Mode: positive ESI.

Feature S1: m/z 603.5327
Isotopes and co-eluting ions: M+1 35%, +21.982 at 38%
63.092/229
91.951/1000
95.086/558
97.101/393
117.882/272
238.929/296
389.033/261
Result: Best ion formula, uncertain: C39H71O4+. Much of the strong signal is not assigned to this ion. Observed at 19.6 min. Collision energy 27.5.

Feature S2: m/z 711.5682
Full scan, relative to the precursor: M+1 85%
91.952/321
343.225/1000 C20H32NaO3+
355.077/137
383.720/121
711.569/339 C47H76NaO3+ precursor
Result: Probably CE 20:4;O, C47H76O3, as [M+Na]+. This scan alone may not settle the call. Observed at 19.6 min. Collision energy 27.5.

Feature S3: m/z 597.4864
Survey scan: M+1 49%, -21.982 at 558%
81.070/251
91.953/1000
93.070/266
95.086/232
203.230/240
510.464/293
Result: The ion is C39H65O4+. This scan alone may not settle the call. Much of the strong signal is not assigned to this ion. Observed at 19.6 min. Collision energy 27.5.

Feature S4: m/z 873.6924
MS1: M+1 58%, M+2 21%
67.054/38 C5H7+
81.070/72 C6H9+
91.948/80
91.954/90
93.070/37 C7H9+
95.086/54 C7H11+
97.077/55
109.102/45 C8H13+
125.078/39
569.454/78
591.425/47
593.455/88
645.488/84 C41H66NaO4+
873.698/1000 C55H94NaO6+ precursor
Result: Best ion formula, uncertain: C55H94NaO6+. Observed at 19.6 min. Collision energy 27.5.

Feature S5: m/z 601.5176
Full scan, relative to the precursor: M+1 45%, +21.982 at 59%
67.055/664 C5H7+
69.070/472 C5H9+
81.070/946 C6H9+
83.086/598 C6H11+
91.953/281
93.070/229 C7H9+
95.086/1000 C7H11+
97.102/328 C7H13+
109.101/604 C8H13+
121.102/342 C9H13+
123.117/333 C9H15+
135.117/341 C10H15+
149.133/208 C11H17+
601.522/750 C39H69O4+ precursor
Result: C39H69O4+; most likely C39H70O5 as [M+H-H2O]+. No structure assigned. Class: Glycerolipids. Observed at 19.6 min. Collision energy 27.5.

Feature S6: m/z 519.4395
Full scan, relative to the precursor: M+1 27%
57.071/544 C4H9+
67.055/452 C5H7+
69.070/232 C5H9+
71.086/342 C5H11+
81.070/769 C6H9+
83.086/418 C6H11+
85.101/236 C6H13+
91.949/300
95.086/1000 C7H11+
97.101/223 C7H13+
109.102/617 C8H13+
123.117/330 C9H15+
183.175/229 C12H23O+
519.444/733 C33H59O4+ precursor
Result: C33H59O4+; most likely C33H62O6 as [M+H-2H2O]+. No structure assigned. Class: Glycerolipids. Observed at 19.6 min. Collision energy 27.5.

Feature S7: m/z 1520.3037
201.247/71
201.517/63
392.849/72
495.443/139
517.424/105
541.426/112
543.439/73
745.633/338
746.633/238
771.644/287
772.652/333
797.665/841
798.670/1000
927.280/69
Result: The ion is C94H176NaO12+. Another ion of the same compound would help confirm this. Much of the strong signal is not assigned to this ion. Observed at 19.6 min. Collision energy 27.5.

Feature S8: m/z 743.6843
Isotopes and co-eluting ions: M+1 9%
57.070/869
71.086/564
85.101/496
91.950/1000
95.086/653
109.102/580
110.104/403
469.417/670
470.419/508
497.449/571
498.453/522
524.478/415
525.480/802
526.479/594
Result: No confident match or formula. Observed at 19.6 min. Collision energy 27.5.

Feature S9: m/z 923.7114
67.055/715 C5H7+
81.070/1000 C6H9+
82.073/390
91.054/357 C7H7+
91.950/341
95.086/889 C7H11+
96.089/356
109.102/479 C8H13+
119.086/344 C9H11+
121.101/382 C9H13+
203.181/337 C15H23+
601.513/577
602.518/430
923.723/367 C59H96NaO6+ precursor
Result: C59H96NaO6+; most likely C59H96O6 as [M+Na]+. No structure assigned. Class: Glycerolipids. This scan alone may not settle the call. The spectrum may be mixed. Observed at 19.6 min. Collision energy 27.5.

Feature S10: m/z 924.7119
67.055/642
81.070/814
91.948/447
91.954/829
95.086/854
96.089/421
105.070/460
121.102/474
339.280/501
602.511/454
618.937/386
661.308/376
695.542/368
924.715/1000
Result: Best ion formula, uncertain: C59H96NaO6+. The spectrum may be mixed. Observed at 19.6 min. Collision energy 27.5.

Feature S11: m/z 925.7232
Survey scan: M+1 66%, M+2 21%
67.054/62 C5H7+
81.070/95 C6H9+
91.954/43
93.070/38 C7H9+
95.086/69 C7H11+
102.859/48
133.102/33 C10H13+
263.239/34 C18H31O+
337.274/80
599.504/143
621.487/208
623.506/69
645.488/353
925.728/1000 C59H98NaO6+ precursor
Result: Best ion formula, uncertain: C59H98NaO6+. Observed at 19.7 min. Collision energy 27.5.

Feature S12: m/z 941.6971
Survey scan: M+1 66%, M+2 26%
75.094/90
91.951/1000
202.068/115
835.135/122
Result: The ion is C59H98KO6+. Another ion of the same compound would help confirm this. Much of the strong signal is not assigned to this ion. Observed at 19.7 min. Collision energy 27.5.

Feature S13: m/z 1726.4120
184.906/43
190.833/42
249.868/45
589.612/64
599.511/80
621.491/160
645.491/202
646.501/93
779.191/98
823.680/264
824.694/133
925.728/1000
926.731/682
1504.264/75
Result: Best ion formula, uncertain: C112H189O12+. Another ion of the same compound would help confirm this. Much of the strong signal is not assigned to this ion. Observed at 19.7 min. Collision energy 27.5.

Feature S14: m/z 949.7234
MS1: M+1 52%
67.055/90 C5H7+
79.055/78 C6H7+
81.070/108 C6H9+
91.948/327
91.955/341
95.086/94 C7H11+
109.101/86 C8H13+
119.086/86 C9H11+
121.102/113 C9H13+
339.291/91 C21H39O3+
645.486/237
669.477/117
853.280/92
949.727/1000 C61H98NaO6+ precursor
Result: Best ion formula, uncertain: C61H98NaO6+. Class: Glycerolipids. This scan alone may not settle the call. Observed at 19.7 min. Collision energy 27.5.

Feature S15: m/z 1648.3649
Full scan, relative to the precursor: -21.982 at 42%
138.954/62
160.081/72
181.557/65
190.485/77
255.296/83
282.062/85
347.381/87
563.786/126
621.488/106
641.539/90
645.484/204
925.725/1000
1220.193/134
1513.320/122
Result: Best ion formula, uncertain: C104H184NaO12+. Another ion of the same compound would help confirm this. Much of the strong signal is not assigned to this ion. Observed at 19.7 min. Collision energy 27.5.

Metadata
Instrument: Thermo Q Exactive Orbitrap
Run type: pooled QC
Sample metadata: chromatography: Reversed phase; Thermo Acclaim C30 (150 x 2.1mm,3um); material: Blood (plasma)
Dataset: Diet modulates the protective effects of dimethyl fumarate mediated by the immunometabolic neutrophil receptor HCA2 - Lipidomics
